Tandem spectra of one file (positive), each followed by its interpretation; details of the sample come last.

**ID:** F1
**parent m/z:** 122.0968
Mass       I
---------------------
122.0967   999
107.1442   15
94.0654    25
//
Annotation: C8H12N+; most likely C8H11N as [M+H]+. No structure assigned. A better scan would help confirm this. Estimated probability 0.82. Eluted at 446 s. Collision energy 30.
Possible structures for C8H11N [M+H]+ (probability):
- 2-Ethylaniline, CCc1ccccc1N 25%
- N-ethylaniline, CCNc1ccccc1 7%
- other 68%
Assigned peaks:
- 94.0654 C6H8N+ (loss of C2H4)
- 122.0967 precursor

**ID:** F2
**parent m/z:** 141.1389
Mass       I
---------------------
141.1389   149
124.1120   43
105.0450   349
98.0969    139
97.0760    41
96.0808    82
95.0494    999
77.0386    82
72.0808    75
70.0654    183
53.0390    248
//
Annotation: C8H17N2+; most likely C8H16N2 as [M+H]+. No structure assigned. Some main peaks are unassigned, so the spectrum may be mixed. The spectrum may be mixed. Eluted at 447 s. Collision energy 30.

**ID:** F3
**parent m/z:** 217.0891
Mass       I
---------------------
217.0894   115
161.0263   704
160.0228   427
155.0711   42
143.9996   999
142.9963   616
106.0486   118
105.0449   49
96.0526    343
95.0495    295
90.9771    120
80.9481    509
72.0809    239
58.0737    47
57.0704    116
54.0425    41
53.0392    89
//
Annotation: Losses from the precursor: C4H8 to 161.0263. By mass alone: 95.0495 C6H7O+, 57.0704 C4H9+, 53.0392 C4H5+. No formula scored well. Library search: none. Eluted at 453 s. Collision energy 30.

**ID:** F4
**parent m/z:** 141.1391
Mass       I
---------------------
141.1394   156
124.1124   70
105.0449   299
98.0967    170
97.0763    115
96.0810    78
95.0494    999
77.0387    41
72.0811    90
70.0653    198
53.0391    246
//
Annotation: C8H17N2+; most likely C8H16N2 as [M+H]+. No structure assigned. Some main peaks are unassigned, so the spectrum may be mixed. The spectrum may be mixed. Eluted at 450 s. Collision energy 30.

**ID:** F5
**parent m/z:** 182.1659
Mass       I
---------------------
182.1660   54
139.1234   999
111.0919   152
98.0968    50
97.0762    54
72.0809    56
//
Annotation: C10H20N3+; most likely C10H19N3 as [M+H]+. No structure assigned. Estimated probability 0.82. Eluted at 453 s. Collision energy 30.
Assigned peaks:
- 72.0809 C4H10N+
- 97.0762 C5H9N2+ (loss of C5H11N)
- 98.0968 C6H12N+ (loss of C4H8N2)
- 111.0919 C6H11N2+ (loss of C4H9N)
- 139.1234 C8H15N2+ (loss of C2H5N)
- 182.1660 precursor

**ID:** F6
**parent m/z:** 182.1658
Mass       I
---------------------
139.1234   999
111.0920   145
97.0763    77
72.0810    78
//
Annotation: C10H20N3+; most likely C10H19N3 as [M+H]+. No structure assigned. Estimated probability 0.82. Eluted at 450 s. Collision energy 30.
Assigned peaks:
- 72.0810 C4H10N+
- 97.0763 C5H9N2+ (loss of C5H11N)
- 111.0920 C6H11N2+ (loss of C4H9N)
- 139.1234 C8H15N2+ (loss of C2H5N)

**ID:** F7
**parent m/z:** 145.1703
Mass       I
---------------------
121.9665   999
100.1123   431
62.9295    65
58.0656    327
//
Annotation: Tentative composition C8H21N2+. Some main peaks are unassigned, so the spectrum may be mixed. Eluted at 452 s. Collision energy 30.

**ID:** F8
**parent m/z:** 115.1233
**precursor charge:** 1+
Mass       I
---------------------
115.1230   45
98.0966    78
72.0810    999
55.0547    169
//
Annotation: C6H15N2+; most likely C6H14N2 as [M+H]+. No structure assigned. Estimated probability 0.74. Eluted at 451 s. Collision energy 30.
Possible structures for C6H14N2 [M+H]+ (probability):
- 2,4,5-trimethylimidazolidine, CC1NC(C)C(C)N1 4%
- 2-methyl-1,3-diazepane, CC1NCCCCN1 4%
- N'-ethenylbutane-1,4-diamine, C=CNCCCCN 4%
- 2-(aziridin-1-yl)-2-methylpropan-1-amine, CC(C)(CN)N1CC1 3%
- other 85%
Assigned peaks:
- 55.0547 C4H7+ (loss of C2H8N2)
- 72.0810 C4H10N+ (loss of C2H5N)
- 98.0966 C6H12N+ (loss of NH3)
- 115.1230 precursor

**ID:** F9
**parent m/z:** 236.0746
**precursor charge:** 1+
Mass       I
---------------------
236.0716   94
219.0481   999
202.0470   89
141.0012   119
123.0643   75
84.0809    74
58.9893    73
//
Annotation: Tentative composition C12H14NO2S+. Estimated probability 0.65. Eluted at 453 s. Collision energy 30.
Assigned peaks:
- 84.0809 C5H10N+
- 141.0012 C6H5O2S+ (loss of C6H9N)
- 219.0481 C12H11O2S+ (loss of NH3)

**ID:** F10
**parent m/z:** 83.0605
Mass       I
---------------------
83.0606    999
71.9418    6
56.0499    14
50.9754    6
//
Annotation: C4H7N2+; most likely C4H6N2 as [M+H]+. No structure assigned. Estimated probability 0.81. Eluted at 448 s. Collision energy 30.
Possible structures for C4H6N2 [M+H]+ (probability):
- Fomepizole, Cc1cn[nH]c1 41%
- 1-Methylimidazole, Cn1ccnc1 12%
- 4-methylimidazole, Cc1cnc[nH]1 6%
- other 41%
Assigned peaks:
- 56.0499 C3H6N+ (loss of HCN)
- 83.0606 precursor

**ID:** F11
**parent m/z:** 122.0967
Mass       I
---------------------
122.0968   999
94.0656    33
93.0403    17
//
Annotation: C8H12N+; most likely C8H11N as [M+H]+. No structure assigned. A better scan would help confirm this. Estimated probability 0.81. Eluted at 449 s. Collision energy 30.
Possible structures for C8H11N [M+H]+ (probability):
- N-ethylaniline, CCNc1ccccc1 30%
- 2-Ethylaniline, CCc1ccccc1N 20%
- 4-ethylaniline, CCc1ccc(N)cc1 16%
- other 34%
Assigned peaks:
- 94.0656 C6H8N+ (loss of C2H4)
- 122.0968 precursor

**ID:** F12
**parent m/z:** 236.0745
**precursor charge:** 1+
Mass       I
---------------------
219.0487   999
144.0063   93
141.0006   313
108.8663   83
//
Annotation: Tentative composition C12H14NO2S+. Estimated probability 0.90. Eluted at 450 s. Collision energy 30.
Assigned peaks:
- 141.0006 C6H5O2S+ (loss of C6H9N)
- 219.0487 C12H11O2S+ (loss of NH3)

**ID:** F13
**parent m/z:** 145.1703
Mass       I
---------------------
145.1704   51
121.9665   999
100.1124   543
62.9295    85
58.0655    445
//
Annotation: C8H21N2+; most likely C8H20N2 as [M+H]+. No structure assigned. Some main peaks are unassigned, so the spectrum may be mixed. Eluted at 449 s. Collision energy 30.

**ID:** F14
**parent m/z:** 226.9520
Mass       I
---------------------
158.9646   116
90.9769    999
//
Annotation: Reads as inorganic or metal-containing ion. Estimated probability 0.65. Eluted at 452 s. Collision energy 30.

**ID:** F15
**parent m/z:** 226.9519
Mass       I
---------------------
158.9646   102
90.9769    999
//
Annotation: Reads as inorganic or metal-containing ion. Estimated probability 0.65. Eluted at 448 s. Collision energy 30.

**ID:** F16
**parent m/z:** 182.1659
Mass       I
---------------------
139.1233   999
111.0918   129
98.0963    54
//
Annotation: C10H20N3+; most likely C10H19N3 as [M+H]+. No structure assigned. Estimated probability 0.82. Eluted at 446 s. Collision energy 30.
Assigned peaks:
- 98.0963 C6H12N+ (loss of C4H8N2)
- 111.0918 C6H11N2+ (loss of C4H9N)
- 139.1233 C8H15N2+ (loss of C2H5N)

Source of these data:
Sample origin: Homo sapiens
Acquired on: Thermo Q Exactive Plus Orbitrap
Study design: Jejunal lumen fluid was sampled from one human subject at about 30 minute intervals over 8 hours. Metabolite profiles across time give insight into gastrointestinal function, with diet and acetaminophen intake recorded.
Time: time point 19
Method: HILIC, positive mode
Material: jejunum lumen supernatant
Sample: factor: Time point 19
Dataset: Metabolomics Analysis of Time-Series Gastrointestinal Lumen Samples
